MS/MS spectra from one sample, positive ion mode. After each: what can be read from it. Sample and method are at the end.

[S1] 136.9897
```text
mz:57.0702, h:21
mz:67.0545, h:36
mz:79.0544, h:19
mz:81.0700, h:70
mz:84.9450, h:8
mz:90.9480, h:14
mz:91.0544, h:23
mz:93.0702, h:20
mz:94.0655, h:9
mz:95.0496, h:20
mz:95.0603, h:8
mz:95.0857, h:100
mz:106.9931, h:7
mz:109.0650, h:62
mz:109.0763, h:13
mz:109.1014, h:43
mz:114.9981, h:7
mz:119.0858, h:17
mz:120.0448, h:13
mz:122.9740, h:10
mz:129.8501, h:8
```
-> Mass differences fit C2H6O to 90.9480. No formula scored well. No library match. Observed at 4.2 min.

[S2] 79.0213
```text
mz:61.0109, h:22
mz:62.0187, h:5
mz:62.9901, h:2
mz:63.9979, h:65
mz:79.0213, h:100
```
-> [M+H]+ of C2H6OS: Dimethyl sulfoxide, C[S+](C)[O-]. Observed at 4.2 min.
Assigned peaks: 79.0213 precursor; 61.0109 C2H5S+ loss of H2O
Structure candidates for C2H6OS [M+H]+, most likely first: Dimethyl sulfoxide, C[S+](C)[O-] 0.90; other 0.10

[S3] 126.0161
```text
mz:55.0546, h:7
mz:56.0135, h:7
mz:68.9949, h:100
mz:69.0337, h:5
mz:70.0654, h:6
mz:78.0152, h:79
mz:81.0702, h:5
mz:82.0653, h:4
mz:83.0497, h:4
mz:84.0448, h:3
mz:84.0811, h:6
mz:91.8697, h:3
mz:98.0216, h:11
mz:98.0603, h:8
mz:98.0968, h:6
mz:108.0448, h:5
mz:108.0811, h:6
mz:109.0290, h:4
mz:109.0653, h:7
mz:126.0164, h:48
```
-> Mass differences fit CO to 98.0216. Small ions: 56.0135 C2H2NO+. No formula scored well. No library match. Observed at 4.2 min.

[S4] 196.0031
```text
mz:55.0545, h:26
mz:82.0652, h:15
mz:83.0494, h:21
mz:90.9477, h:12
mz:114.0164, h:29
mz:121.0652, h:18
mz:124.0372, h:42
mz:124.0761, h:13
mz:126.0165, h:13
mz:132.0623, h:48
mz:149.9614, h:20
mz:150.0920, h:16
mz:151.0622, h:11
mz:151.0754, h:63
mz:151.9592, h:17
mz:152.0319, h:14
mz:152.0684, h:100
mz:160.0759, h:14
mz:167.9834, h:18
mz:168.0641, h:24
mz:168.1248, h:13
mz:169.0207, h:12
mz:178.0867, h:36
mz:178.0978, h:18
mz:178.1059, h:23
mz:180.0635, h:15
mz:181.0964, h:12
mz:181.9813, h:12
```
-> Reads as inorganic or metal-containing ion. This scan alone may not settle the call. Observed at 4.2 min.

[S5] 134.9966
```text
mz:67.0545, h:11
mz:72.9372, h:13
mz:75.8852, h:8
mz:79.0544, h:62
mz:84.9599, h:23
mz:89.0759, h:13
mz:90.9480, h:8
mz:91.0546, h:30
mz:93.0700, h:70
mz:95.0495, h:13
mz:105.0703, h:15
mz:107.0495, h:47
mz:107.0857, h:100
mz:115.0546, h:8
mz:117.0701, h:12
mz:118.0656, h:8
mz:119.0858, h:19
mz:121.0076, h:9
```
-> Reads as inorganic or metal-containing ion. This scan alone may not settle the call. Observed at 4.3 min.

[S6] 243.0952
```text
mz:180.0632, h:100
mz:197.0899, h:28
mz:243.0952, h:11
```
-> Tentatively N(6)-trifluoroacetyl-lysine, NC(CCCCNC(=O)C(F)(F)F)C(=O)O (C8H13F3N2O3, [M+H]+). Observed at 4.3 min.
Assigned peaks: 243.0952 precursor; 197.0899 C7H12F3N2O+ loss of CH2O2; 180.0632 C7H9F3NO+ loss of CH5NO2
Structure candidates for C8H13F3N2O3 [M+H]+, most likely first: N(6)-trifluoroacetyl-lysine, NC(CCCCNC(=O)C(F)(F)F)C(=O)O 0.64; other 0.36

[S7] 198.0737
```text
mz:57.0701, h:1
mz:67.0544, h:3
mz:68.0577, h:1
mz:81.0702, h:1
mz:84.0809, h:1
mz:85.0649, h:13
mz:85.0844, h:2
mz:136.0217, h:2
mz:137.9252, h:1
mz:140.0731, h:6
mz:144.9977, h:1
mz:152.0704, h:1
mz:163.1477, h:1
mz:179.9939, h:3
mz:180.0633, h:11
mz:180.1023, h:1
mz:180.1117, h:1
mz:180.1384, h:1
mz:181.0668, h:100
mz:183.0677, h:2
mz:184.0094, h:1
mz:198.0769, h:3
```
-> Ion formula probably C7H13NNaO4+. Much of the strong signal is not assigned to this ion. Observed at 4.3 min.

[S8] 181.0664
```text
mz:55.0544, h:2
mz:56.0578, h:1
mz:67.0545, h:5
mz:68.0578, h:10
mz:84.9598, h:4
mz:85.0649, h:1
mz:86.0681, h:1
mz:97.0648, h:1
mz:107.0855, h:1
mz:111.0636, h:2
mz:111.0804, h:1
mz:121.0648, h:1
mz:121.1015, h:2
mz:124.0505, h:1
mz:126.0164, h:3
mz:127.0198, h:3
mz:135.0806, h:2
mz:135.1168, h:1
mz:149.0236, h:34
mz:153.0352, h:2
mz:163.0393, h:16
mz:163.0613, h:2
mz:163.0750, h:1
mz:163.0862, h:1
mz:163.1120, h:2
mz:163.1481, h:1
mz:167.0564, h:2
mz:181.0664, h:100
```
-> Small ions: 67.0545 C5H7+. No formula scored well. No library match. Observed at 4.3 min.

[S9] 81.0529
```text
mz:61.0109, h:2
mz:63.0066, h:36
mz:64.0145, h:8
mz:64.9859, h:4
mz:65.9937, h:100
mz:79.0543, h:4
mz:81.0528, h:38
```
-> Ion formula probably C5H6N+. The selected precursor is its M+1 isotope peak. Observed at 4.3 min.

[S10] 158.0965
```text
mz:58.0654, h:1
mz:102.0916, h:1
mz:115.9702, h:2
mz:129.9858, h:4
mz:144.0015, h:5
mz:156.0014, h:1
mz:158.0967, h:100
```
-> No formula scored well. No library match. Observed at 4.3 min.

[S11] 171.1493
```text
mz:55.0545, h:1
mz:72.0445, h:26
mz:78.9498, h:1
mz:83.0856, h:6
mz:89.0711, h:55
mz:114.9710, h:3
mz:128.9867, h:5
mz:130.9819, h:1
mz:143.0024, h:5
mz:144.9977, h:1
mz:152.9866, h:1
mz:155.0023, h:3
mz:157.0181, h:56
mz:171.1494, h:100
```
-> Ion formula probably C9H19N2O+. Observed at 4.3 min.
Assigned peaks: 171.1494 precursor; 89.0711 C3H9N2O+ loss of C6H10; 83.0856 C6H11+ loss of C3H8N2O; 72.0445 C3H6NO+ loss of C6H13N

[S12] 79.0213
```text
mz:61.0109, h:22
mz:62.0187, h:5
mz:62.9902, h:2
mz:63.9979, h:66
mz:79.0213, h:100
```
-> [M+H]+ of C2H6OS: Dimethyl sulfoxide, C[S+](C)[O-]. Observed at 4.4 min.
Assigned peaks: 79.0213 precursor; 61.0109 C2H5S+ loss of H2O
Structure candidates for C2H6OS [M+H]+, most likely first: Dimethyl sulfoxide, C[S+](C)[O-] 0.90; other 0.10

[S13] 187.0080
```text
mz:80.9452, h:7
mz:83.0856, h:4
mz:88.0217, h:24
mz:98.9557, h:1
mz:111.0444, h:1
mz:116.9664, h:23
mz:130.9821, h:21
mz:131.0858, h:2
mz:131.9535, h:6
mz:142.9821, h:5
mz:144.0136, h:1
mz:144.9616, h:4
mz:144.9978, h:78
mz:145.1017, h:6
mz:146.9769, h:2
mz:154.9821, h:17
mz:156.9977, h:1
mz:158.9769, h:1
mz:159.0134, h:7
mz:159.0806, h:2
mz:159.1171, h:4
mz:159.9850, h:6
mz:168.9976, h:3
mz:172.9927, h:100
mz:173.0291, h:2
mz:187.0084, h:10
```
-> Mass differences fit CH4O to 154.9821, C2H2O to 144.9978. No formula scored well. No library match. Observed at 4.4 min.

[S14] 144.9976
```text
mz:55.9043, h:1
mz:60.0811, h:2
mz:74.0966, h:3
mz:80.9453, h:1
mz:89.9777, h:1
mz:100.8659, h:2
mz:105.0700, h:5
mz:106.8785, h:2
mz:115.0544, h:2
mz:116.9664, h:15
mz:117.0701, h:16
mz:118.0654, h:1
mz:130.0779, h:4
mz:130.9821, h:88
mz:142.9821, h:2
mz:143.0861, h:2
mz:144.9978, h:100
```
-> Reads as inorganic or metal-containing ion. Observed at 4.4 min.

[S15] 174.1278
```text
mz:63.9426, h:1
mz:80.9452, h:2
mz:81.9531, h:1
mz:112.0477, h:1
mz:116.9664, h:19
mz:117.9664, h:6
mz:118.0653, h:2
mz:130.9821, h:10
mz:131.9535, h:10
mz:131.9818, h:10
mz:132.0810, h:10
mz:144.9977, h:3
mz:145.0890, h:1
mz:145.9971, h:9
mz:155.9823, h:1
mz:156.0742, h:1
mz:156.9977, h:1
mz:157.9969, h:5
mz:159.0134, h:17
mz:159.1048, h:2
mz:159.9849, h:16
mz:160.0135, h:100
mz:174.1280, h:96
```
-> Ion formula probably C12H16N+. Another ion of the same compound would help confirm this. Much of the strong signal is not assigned to this ion. Observed at 4.4 min.

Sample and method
MS platform: Q Exactive HF
Run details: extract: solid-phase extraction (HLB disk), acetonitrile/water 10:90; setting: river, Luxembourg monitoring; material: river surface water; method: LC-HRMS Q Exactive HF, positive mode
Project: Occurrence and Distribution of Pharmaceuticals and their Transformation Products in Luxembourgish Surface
